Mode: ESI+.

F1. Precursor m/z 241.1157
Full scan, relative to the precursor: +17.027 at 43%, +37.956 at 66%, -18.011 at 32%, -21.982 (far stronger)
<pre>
mz 55.054 intens 11 = C4H7+
mz 70.065 intens 62 = C4H8N+
mz 72.081 intens 100 = C4H10N+
mz 82.065 intens 20 = C5H8N+
mz 84.044 intens 19 = C4H6NO+
mz 86.097 intens 69 = C5H12N+
mz 119.994 intens 13
</pre>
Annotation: Likely formula C9H18N2O4 ([M+Na]+, ion C9H18N2NaO4+). Likely class: Carboxylic acids and derivatives. Observed at 7.5 min. Energy setting: 50.

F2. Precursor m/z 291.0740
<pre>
mz 72.081 intens 44 = C4H10N+
mz 74.060 intens 26 = C3H8NO+
mz 84.081 intens 43 = C5H10N+
mz 85.040 intens 32 = C3H5N2O+
mz 98.096 intens 100 = C6H12N+
mz 107.049 intens 30 = C7H7O+
mz 136.076 intens 24 = C8H10NO+
mz 173.129 intens 20
mz 174.132 intens 44
mz 275.139 intens 41
</pre>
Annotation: Likely Ser-phe, NC(CO)C(=O)NC(Cc1ccccc1)C(=O)O or a close isomer (C12H16N2O4, [M+K]+). Another ion of the same compound would help confirm this. The spectrum may be mixed. Observed at 7.5 min. Energy setting: 50.

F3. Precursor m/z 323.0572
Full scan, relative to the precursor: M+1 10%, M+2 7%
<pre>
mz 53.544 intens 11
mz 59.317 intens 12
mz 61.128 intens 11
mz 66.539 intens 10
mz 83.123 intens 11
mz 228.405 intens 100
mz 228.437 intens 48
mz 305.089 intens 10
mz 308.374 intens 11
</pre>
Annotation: Best ion formula, uncertain: C11H16KN4O3S+. Another ion of the same compound would help confirm this. Much of the strong signal is not assigned to this ion. Observed at 7.5 min. Energy setting: 50.

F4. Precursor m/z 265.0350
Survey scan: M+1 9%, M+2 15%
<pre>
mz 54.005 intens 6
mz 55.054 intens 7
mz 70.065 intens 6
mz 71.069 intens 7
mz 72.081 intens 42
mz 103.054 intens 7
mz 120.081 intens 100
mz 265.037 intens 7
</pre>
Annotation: Low-mass fragments fit 103.054 C8H7+, 55.054 C4H7+. Observed at 7.5 min. Energy setting: 50.

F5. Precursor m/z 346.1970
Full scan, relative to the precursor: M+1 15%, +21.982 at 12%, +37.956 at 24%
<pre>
mz 55.054 intens 11 = C4H7+
mz 70.065 intens 16 = C4H8N+
mz 72.081 intens 100 = C4H10N+
mz 86.096 intens 12 = C5H12N+
mz 91.054 intens 27 = C7H7+
mz 92.058 intens 14
mz 119.049 intens 16 = C8H7O+
mz 120.053 intens 12
mz 136.076 intens 72 = C8H10NO+
mz 137.079 intens 51
</pre>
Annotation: [M+H]+ of C15H27N3O6; a weak lead is Glu-Val-Val, CC(C)C(NC(=O)C(NC(=O)C(N)CCC(=O)O)C(C)C)C(=O)O or something close to it. Observed at 7.5 min. Energy setting: 50.
Ranked candidates for C15H27N3O6 [M+H]+: 9% Glu-Val-Val, CC(C)C(NC(=O)C(NC(=O)C(N)CCC(=O)O)C(C)C)C(=O)O; 8% Val-Glu-Val, CC(C)C(N)C(=O)NC(CCC(=O)O)C(=O)NC(C(=O)O)C(C)C; 4% Val-Val-Glu, CC(C)C(N)C(=O)NC(C(=O)NC(CCC(=O)O)C(=O)O)C(C)C; 79% something else

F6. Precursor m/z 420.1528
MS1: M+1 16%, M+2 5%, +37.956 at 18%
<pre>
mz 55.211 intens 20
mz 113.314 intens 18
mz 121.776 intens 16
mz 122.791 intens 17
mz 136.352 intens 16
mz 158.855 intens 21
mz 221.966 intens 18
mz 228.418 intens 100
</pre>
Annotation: The ion is C18H27KN3O6+. Another ion of the same compound would help confirm this. Much of the strong signal is not assigned to this ion. Observed at 7.5 min. Energy setting: 50.

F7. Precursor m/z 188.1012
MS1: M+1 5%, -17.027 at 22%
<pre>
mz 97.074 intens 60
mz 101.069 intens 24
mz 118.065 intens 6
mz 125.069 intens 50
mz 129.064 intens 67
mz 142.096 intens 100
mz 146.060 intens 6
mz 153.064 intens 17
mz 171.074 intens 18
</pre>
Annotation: Precursor loses NH3 to 171.074, H2O + NH3 to 153.064, CH2O2 to 142.096. Observed at 7.5 min. Energy setting: 50.

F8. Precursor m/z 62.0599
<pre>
mz 44.049 intens 100 = C2H6N+ loss of H2O
mz 45.033 intens 13 = C2H5O+ loss of NH3
mz 62.060 intens 30 = C2H8NO+ precursor
</pre>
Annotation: Ethanolamine, NCCO; C2H7NO, [M+H]+. No standard was run. Observed at 7.5 min. Energy setting: 50.
Ranked candidates for C2H7NO [M+H]+: 94% Ethanolamine, NCCO; 6% something else

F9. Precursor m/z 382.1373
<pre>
mz 56.049 intens 13 = C3H6N+
mz 72.081 intens 64 = C4H10N+
mz 74.060 intens 33 = C3H8NO+
mz 84.044 intens 7 = C4H6NO+
mz 101.071 intens 23 = C4H9N2O+
mz 110.096 intens 7 = C7H12N+
mz 128.107 intens 20 = C7H14NO+
mz 129.102 intens 7 = C6H13N2O+
mz 136.076 intens 8 = C8H10NO+
mz 173.128 intens 100 = C8H17N2O2+
</pre>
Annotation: [M+K]+ of C15H25N3O6; a weak lead is Pro-Val-Glu, CC(C)C(NC(=O)C1CCCN1)C(=O)NC(CCC(=O)O)C(=O)O or something close to it. Another ion of the same compound would help confirm this. The spectrum may be mixed. Observed at 7.6 min. Energy setting: 50.

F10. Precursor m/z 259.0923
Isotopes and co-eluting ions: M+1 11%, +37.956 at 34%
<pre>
mz 56.049 intens 4
mz 84.044 intens 100 = C4H6NO+
mz 102.055 intens 8 = C4H8NO2+
mz 130.050 intens 19 = C5H8NO3+
mz 148.060 intens 8 = C5H10NO4+
</pre>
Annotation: [M+H-H2O]+ of C10H16N2O7; a weak lead is Glu-glu, NC(CCC(=O)O)C(=O)NC(CCC(=O)O)C(=O)O or something close to it. Observed at 7.6 min. Energy setting: 50.
Ranked candidates: 33% Glu-glu, NC(CCC(=O)O)C(=O)NC(CCC(=O)O)C(=O)O as [M+H-H2O]+; 17% PyroGlu-Glu, O=C(O)CCC(NC(=O)C1CCC(=O)N1)C(=O)O as [M+H]+; 8% .gamma.-Glutamyl-L-glutamic Acid, NC(CCC(=O)NC(CCC(=O)O)C(=O)O)C(=O)O as [M+H-H2O]+; 42% something else

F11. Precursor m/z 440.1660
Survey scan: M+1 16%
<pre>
mz 70.065 intens 61 = C4H8N+
mz 76.890 intens 34
mz 91.054 intens 38 = C7H7+
mz 136.076 intens 100 = C8H10NO+
mz 165.054 intens 82 = C9H9O3+
mz 240.175 intens 36 = C17H22N+
</pre>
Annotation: Best ion formula, uncertain: C19H26N3O9+. A better scan would help confirm this. Observed at 7.6 min. Energy setting: 50.

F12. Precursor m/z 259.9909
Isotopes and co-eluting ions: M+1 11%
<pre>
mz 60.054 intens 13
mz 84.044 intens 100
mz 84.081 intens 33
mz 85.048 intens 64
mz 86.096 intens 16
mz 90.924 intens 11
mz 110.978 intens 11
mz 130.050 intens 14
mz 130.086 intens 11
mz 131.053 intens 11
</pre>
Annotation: Not annotated. Observed at 7.6 min. Energy setting: 50.

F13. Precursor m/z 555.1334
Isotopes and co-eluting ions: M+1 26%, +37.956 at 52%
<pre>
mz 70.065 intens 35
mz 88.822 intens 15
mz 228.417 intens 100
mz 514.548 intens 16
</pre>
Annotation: Best ion formula, uncertain: C20H28KN4O12+. Another ion of the same compound would help confirm this. Much of the strong signal is not assigned to this ion. Observed at 7.6 min. Energy setting: 50.

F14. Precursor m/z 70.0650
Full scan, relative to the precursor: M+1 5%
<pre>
mz 41.038 intens 1 = C3H5+ loss of CH3N
mz 43.054 intens 1 = C3H7+ loss of HCN
mz 68.049 intens 1
mz 70.065 intens 100 = C4H8N+ precursor
</pre>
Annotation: The ion is C4H8N+. Possibly formed in the source. Observed at 7.6 min. Energy setting: 50.

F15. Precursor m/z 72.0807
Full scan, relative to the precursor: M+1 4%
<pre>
mz 55.054 intens 100 = C4H7+ loss of NH3
mz 57.057 intens 14
mz 72.081 intens 98 = C4H10N+ precursor
</pre>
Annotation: The ion is C4H10N+. Observed at 7.6 min. Energy setting: 50.

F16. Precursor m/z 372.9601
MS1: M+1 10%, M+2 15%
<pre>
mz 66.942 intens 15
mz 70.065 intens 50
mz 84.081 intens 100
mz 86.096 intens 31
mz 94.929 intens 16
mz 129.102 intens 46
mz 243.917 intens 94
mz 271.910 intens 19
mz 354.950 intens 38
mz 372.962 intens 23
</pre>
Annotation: Precursor loses H2O to 354.950, C5H7NO3 to 243.917. Low-mass fragments fit 129.102 C6H13N2O+, 86.096 C5H12N+, 84.081 C5H10N+, 70.065 C4H8N+. Often a marker: 86.096 (leucine or isoleucine immonium), 84.081 (lysine or pipecolate immonium), 70.065 (proline immonium); isomers are possible. Observed at 7.6 min. Energy setting: 50.

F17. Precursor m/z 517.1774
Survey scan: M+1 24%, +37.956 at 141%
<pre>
mz 79.048 intens 14
mz 84.044 intens 100 = C4H6NO+
mz 89.104 intens 15
mz 102.881 intens 13
mz 130.050 intens 37 = C5H8NO3+
mz 148.061 intens 18 = C5H10NO4+
mz 156.816 intens 14
mz 190.849 intens 15
mz 241.080 intens 20
mz 500.532 intens 16
</pre>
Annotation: Best ion formula, uncertain: C20H29N4O12+. A better scan would help confirm this. Observed at 7.6 min. Energy setting: 50.

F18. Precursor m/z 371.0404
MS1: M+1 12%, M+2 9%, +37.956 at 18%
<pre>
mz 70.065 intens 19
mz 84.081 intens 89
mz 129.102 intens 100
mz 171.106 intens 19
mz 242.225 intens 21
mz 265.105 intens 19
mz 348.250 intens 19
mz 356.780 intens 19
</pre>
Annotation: Low-mass fragments fit 129.102 C6H13N2O+, 84.081 C5H10N+, 70.065 C4H8N+. Often a marker: 84.081 (lysine or pipecolate immonium), 70.065 (proline immonium); isomers are possible. Candidate ion formulas, none certain: C11H17ClN2O8P+ (52% of fragment height). Observed at 7.6 min. Energy setting: 50.

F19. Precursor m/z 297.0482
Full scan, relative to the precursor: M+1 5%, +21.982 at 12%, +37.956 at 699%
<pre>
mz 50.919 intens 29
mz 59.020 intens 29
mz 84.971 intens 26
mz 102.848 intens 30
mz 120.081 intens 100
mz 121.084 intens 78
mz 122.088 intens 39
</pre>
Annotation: The ion is C10H14KN2O6+. Another ion of the same compound would help confirm this. Much of the strong signal is not assigned to this ion. Observed at 7.6 min. Energy setting: 50.

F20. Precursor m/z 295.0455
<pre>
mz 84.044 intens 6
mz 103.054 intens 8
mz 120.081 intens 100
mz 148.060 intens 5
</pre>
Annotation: Low-mass fragments fit 103.054 C8H7+, 84.044 C4H6NO+. The spectrum may be mixed. Observed at 7.6 min. Energy setting: 50.

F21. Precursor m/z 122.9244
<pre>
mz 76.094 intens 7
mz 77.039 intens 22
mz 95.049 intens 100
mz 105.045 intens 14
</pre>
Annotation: Not annotated. The spectrum may be mixed. Observed at 7.6 min. Energy setting: 50.

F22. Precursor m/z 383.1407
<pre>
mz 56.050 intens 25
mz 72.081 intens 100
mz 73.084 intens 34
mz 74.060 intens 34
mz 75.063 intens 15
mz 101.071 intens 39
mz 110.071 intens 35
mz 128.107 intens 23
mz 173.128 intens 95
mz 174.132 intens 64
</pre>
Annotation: Low-mass fragments fit 173.128 C8H17N2O2+, 128.107 C7H14NO+, 110.071 C5H8N3+, 101.071 C4H9N2O+, 74.060 C3H8NO+, 72.081 C4H10N+, 56.050 C3H6N+. Often a marker: 110.071 (histidine immonium); isomers are possible. The spectrum may be mixed. Observed at 7.6 min. Energy setting: 50.

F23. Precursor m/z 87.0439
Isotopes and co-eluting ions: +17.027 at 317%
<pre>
mz 41.039 intens 8 = C3H5+ loss of CH2O2
mz 42.034 intens 11
mz 42.042 intens 4
mz 43.018 intens 54 = C2H3O+ loss of C2H4O
mz 43.054 intens 5 = C3H7+ loss of CO2
mz 44.049 intens 8
mz 45.033 intens 100 = C2H5O+ loss of C2H2O
mz 70.037 intens 6
mz 70.073 intens 9
mz 87.044 intens 100 = C4H7O2+ precursor
</pre>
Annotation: The ion is C4H7O2+. Observed at 7.6 min. Energy setting: 50.
Ranked candidates for C4H8O3 [M+H-H2O]+: 22% 3-hydroxybutyric acid, CC(O)CC(=O)O; 78% something else

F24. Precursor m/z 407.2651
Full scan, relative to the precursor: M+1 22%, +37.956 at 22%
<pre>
mz 84.081 intens 48 = C5H10N+
mz 86.096 intens 42 = C5H12N+
mz 120.081 intens 100 = C8H10N+
mz 129.102 intens 14 = C6H13N2O+
mz 130.086 intens 22 = C6H12NO2+
mz 147.113 intens 24 = C6H15N2O2+
mz 233.165 intens 16 = C14H21N2O+
mz 260.197 intens 8 = C12H26N3O3+
</pre>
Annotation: [M+H]+ of C21H34N4O4; a weak lead is phenylalanylleucyllysine, CC(C)CC(NC(=O)C(N)Cc1ccccc1)C(=O)NC(CCCCN)C(=O)O or something close to it. Likely class: Polypeptides. Observed at 7.6 min. Energy setting: 50.
Ranked candidates for C21H34N4O4 [M+H]+: 68% phenylalanylleucyllysine, CC(C)CC(NC(=O)C(N)Cc1ccccc1)C(=O)NC(CCCCN)C(=O)O; 4% FIK, CCC(C)C(NC(=O)C(N)Cc1ccccc1)C(=O)NC(CCCCN)C(=O)O; 28% something else

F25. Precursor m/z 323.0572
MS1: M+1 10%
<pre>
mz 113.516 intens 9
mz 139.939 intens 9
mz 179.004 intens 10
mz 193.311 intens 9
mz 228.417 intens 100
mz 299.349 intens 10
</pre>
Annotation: The ion is C11H16KN4O3S+. Another ion of the same compound would help confirm this. Much of the strong signal is not assigned to this ion. Observed at 7.6 min. Energy setting: 50.

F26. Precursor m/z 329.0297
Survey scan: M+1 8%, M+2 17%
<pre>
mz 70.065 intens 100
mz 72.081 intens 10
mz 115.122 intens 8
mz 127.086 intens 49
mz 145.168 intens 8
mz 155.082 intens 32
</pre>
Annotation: Low-mass fragments fit 127.086 C6H11N2O+, 72.081 C4H10N+, 70.065 C4H8N+. Often a marker: 70.065 (proline immonium); isomers are possible. Candidate ion formulas, none certain: C8H15N2O8P2+ (82% of fragment height). Observed at 7.6 min. Energy setting: 50.

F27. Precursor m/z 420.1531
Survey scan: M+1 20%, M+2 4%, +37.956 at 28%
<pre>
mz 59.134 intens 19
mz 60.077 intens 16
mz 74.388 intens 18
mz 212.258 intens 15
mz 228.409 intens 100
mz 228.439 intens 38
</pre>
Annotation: The ion is C18H27KN3O6+. Another ion of the same compound would help confirm this. Much of the strong signal is not assigned to this ion. Observed at 7.6 min. Energy setting: 50.

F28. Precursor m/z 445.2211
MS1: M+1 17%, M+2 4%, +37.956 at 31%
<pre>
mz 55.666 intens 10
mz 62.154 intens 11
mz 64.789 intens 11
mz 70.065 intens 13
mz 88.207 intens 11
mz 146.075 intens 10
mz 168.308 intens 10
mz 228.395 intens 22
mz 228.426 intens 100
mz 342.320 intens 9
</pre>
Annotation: Best ion formula, uncertain: C21H34KN4O4+. Another ion of the same compound would help confirm this. Much of the strong signal is not assigned to this ion. Observed at 7.6 min. Energy setting: 50.

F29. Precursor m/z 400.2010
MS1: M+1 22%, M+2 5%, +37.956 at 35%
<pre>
mz 56.050 intens 8 = C3H6N+
mz 70.065 intens 10 = C4H8N+
mz 83.060 intens 6 = C4H7N2+
mz 86.097 intens 7 = C5H12N+
mz 110.071 intens 100 = C5H8N3+
mz 148.087 intens 12 = C8H10N3+
mz 166.061 intens 10 = C7H8N3O2+
mz 252.080 intens 6 = C11H14N3O2S+
mz 269.106 intens 15 = C11H17N4O2S+
mz 269.160 intens 9 = C12H21N4O3+
</pre>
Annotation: [M+H]+ of C17H29N5O4S; a weak lead is CSCCC(N)C(=O)NC(Cc1cnc[nH]1)C(=O)NC(CC(C)C)C(=O)O or something close to it. Observed at 7.6 min. Energy setting: 50.
Ranked candidates for C17H29N5O4S [M+H]+: 7% CCC(C)C(NC(=O)C(Cc1cnc[nH]1)NC(=O)C(N)CCSC)C(=O)O; 6% CSCCC(N)C(=O)NC(Cc1cnc[nH]1)C(=O)NC(CC(C)C)C(=O)O; 87% something else

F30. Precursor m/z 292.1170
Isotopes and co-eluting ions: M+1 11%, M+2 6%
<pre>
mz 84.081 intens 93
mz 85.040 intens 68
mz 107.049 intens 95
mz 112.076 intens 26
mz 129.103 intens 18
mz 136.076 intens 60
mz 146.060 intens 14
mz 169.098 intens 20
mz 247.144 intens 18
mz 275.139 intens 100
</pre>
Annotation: Precursor loses C6H10O4 to 146.060. Low-mass fragments fit 169.098 C8H13N2O2+, 136.076 C8H10NO+, 112.076 C6H10NO+, 107.049 C7H7O+, 85.040 C3H5N2O+, 84.081 C5H10N+. Often a marker: 136.076 (tyrosine immonium), 84.081 (lysine or pipecolate immonium); isomers are possible. Observed at 7.6 min. Energy setting: 50.

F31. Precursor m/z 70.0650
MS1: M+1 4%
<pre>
mz 43.054 intens 1 = C3H7+ loss of HCN
mz 68.049 intens 1
mz 70.065 intens 100 = C4H8N+ precursor
</pre>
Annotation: The ion is C4H8N+. Possibly formed in the source. Observed at 7.6 min. Energy setting: 50.

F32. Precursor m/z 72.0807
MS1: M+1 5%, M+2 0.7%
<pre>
mz 55.054 intens 100 = C4H7+ loss of NH3
mz 57.057 intens 13
mz 72.081 intens 98 = C4H10N+ precursor
</pre>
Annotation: The ion is C4H10N+. Possibly formed in the source. Observed at 7.6 min. Energy setting: 50.

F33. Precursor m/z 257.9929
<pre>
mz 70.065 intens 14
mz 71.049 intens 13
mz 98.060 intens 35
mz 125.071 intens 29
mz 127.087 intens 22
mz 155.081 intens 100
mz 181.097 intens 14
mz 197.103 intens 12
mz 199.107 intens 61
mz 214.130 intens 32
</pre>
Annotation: Unassigned. The spectrum may be mixed. Observed at 7.6 min. Energy setting: 50.

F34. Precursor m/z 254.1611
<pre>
mz 60.044 intens 9 = C2H6NO+
mz 70.065 intens 6 = C4H8N+
mz 103.054 intens 8 = C8H7+
mz 110.071 intens 47 = C5H8N3+
mz 120.081 intens 58 = C8H10N+
mz 121.084 intens 100
mz 125.071 intens 6 = C6H9N2O+
mz 164.118 intens 12 = C9H14N3+ loss of C2H6N2O2
mz 195.114 intens 5
mz 209.137 intens 9
</pre>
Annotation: Best ion formula, uncertain: C11H20N5O2+. This spectrum alone may not be enough to confirm it. The spectrum may be mixed. Observed at 7.7 min. Energy setting: 50.
Ranked candidates for C11H19N5O2 [M+H]+: 41% Verpacamide A, NC(N)=NCCCC1NC(=O)C2CCCN2C1=O; 59% something else

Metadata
Sample origin: Escherichia coli
Acquired on: Thermo Orbitrap Exploris 240
Dose: 4x MIC
Material: culture supernatant
Time: 2 h
Strain: clinical isolate
Data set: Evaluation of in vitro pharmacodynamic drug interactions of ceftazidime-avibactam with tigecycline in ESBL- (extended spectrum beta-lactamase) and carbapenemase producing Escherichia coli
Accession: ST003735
